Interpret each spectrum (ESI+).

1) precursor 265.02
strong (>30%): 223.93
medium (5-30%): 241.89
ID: Likely inorganic or metal-containing ion. This scan alone may not settle the call. Confidence 0.78. Elutes at 10.1 min. Collision energy 35.

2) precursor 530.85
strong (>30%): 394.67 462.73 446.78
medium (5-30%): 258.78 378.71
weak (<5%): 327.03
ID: Likely inorganic or metal-containing ion. Confidence 0.65. Elutes at 10.6 min. Collision energy 35.

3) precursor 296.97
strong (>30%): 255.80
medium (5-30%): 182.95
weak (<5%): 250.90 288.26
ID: Likely inorganic or metal-containing ion. Confidence 0.65. Elutes at 9.7 min. Collision energy 35.

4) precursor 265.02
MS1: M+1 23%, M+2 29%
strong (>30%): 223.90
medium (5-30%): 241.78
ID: Likely inorganic or metal-containing ion. This scan alone may not settle the call. Confidence 0.78. Elutes at 9.7 min. Collision energy 35.

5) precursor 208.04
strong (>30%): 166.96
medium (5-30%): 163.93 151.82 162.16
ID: Likely inorganic or metal-containing ion. Confidence 0.65. Elutes at 10.0 min. Collision energy 35.

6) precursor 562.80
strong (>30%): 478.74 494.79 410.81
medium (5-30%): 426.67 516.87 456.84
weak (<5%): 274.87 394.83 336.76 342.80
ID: Likely inorganic or metal-containing ion. Confidence 0.65. Elutes at 11.0 min. Collision energy 35.

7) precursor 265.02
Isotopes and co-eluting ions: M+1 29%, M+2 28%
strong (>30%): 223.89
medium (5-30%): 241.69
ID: Likely inorganic or metal-containing ion. This scan alone may not settle the call. Confidence 0.78. Elutes at 9.7 min. Collision energy 35.

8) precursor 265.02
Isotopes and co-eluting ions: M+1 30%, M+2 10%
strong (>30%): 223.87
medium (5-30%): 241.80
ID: Likely inorganic or metal-containing ion. This scan alone may not settle the call. Confidence 0.78. Elutes at 10.1 min. Collision energy 35.

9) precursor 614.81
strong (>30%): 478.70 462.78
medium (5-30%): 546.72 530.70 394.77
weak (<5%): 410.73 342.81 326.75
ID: Likely inorganic or metal-containing ion. Confidence 0.65. Elutes at 10.7 min. Collision energy 35.

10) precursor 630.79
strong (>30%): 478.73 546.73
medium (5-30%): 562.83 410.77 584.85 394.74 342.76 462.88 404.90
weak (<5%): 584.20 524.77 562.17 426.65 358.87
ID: Likely inorganic or metal-containing ion. Confidence 0.65. Elutes at 10.9 min. Collision energy 35.

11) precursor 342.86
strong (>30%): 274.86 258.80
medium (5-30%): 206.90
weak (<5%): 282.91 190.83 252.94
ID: Likely inorganic or metal-containing ion. Confidence 0.65. Elutes at 11.0 min. Collision energy 35.

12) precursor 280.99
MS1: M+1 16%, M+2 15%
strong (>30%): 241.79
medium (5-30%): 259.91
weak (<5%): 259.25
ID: Likely inorganic or metal-containing ion. Confidence 0.65. Elutes at 9.3 min. Collision energy 35.

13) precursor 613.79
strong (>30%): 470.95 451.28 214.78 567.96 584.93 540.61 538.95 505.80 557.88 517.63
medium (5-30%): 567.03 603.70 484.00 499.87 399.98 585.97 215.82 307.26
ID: Likely inorganic or metal-containing ion. Confidence 0.65. The spectrum may be mixed. Elutes at 9.6 min. Collision energy 35.

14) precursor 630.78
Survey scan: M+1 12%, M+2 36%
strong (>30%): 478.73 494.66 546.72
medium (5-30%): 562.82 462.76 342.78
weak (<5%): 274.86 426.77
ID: Likely inorganic or metal-containing ion. Confidence 0.65. Elutes at 10.7 min. Collision energy 35.

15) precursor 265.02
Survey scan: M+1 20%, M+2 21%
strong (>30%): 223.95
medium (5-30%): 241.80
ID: Likely inorganic or metal-containing ion. Confidence 0.80. Elutes at 9.7 min. Collision energy 35.

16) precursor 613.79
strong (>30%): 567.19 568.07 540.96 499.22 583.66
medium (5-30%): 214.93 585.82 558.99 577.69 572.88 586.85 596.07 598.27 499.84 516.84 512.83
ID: Likely inorganic or metal-containing ion. Confidence 0.65. Elutes at 10.1 min. Collision energy 35.

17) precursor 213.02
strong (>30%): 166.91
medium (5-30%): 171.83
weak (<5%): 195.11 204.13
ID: Likely inorganic or metal-containing ion. Confidence 0.65. Elutes at 9.6 min. Collision energy 35.

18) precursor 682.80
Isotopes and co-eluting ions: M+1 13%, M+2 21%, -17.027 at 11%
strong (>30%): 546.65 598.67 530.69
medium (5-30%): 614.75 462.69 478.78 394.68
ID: Likely inorganic or metal-containing ion. Confidence 0.65. Elutes at 10.7 min. Collision energy 35.

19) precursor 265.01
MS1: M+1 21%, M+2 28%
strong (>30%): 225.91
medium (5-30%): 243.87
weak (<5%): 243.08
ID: Likely inorganic or metal-containing ion. This scan alone may not settle the call. Confidence 0.78. Elutes at 9.5 min. Collision energy 35.

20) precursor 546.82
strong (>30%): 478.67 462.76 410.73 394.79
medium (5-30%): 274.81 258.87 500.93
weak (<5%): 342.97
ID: Likely inorganic or metal-containing ion. Confidence 0.65. Elutes at 10.8 min. Collision energy 35.

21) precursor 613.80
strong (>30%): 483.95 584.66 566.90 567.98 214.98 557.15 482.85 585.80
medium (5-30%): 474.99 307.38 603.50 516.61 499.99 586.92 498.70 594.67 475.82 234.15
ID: Likely inorganic or metal-containing ion. Confidence 0.65. The spectrum may be mixed. Elutes at 9.6 min. Collision energy 35.

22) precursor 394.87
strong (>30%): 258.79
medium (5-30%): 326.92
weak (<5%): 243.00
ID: Likely inorganic or metal-containing ion. Confidence 0.65. Elutes at 10.6 min. Collision energy 35.

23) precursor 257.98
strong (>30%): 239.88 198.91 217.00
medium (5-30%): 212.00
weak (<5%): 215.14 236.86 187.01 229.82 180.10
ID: Likely inorganic or metal-containing ion. This scan alone may not settle the call. Confidence 0.78. Elutes at 9.3 min. Collision energy 35.

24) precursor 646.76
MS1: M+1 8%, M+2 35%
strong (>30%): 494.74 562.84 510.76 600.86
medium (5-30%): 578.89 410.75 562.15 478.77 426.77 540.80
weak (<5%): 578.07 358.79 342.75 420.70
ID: Likely inorganic or metal-containing ion. Confidence 0.65. Elutes at 11.0 min. Collision energy 35.

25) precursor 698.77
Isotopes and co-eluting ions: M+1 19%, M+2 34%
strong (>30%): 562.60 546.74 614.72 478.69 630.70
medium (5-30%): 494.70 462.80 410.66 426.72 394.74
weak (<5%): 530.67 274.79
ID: Likely inorganic or metal-containing ion. Confidence 0.65. Elutes at 10.7 min. Collision energy 35.

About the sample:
Listed for the study as a whole: food metagenome, blank sample
Acquired on: LTQ-FT (Thermo Fisher Scientific)
Sample: organism: food metagenome; food: Yogurt
Title: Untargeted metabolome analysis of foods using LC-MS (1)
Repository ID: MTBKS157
